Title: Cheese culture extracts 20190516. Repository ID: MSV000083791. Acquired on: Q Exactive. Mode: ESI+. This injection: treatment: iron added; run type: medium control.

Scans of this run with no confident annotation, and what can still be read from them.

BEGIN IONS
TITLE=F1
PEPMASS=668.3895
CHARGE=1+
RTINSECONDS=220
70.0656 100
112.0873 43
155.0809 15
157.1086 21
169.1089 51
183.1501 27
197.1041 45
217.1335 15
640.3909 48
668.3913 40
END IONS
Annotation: Fragments with one fitting formula: 169.1089 C7H13N4O+, 157.1086 C6H13N4O+, 112.0873 C5H10N3+, 70.0656 C4H8N+. Often a marker: 70.0656 (proline immonium); isomers are possible. No formula scored well. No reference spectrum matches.

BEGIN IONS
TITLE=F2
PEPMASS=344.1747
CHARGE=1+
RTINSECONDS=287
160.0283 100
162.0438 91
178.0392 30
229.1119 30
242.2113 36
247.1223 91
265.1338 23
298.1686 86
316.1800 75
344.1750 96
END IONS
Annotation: Neutral losses: CO to 316.1800, CH2O2 to 298.1686. No formula scored well. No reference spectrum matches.

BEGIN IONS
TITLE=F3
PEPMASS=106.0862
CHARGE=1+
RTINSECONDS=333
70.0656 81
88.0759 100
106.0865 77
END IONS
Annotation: [M+H]+ of C4H11NO2, probably Diethanolamine, OCCNCCO. Class: Organonitrogen compounds. (p = 0.87).
Ranked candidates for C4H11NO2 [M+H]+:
Diethanolamine, OCCNCCO 0.87
other 0.13
Peaks:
70.0656 = C4H8N+
88.0759 = C4H10NO+
106.0865 = precursor

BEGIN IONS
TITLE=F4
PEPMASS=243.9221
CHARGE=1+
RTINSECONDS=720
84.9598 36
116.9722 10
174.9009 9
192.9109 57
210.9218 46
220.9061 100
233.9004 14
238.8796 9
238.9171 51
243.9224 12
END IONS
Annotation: Likely inorganic or metal-containing ion. (p = 0.80)

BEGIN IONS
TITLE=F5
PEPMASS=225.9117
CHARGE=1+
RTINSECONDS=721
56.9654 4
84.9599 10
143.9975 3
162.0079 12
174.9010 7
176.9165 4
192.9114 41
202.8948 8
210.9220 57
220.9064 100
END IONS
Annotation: Likely inorganic or metal-containing ion. (p = 0.80)
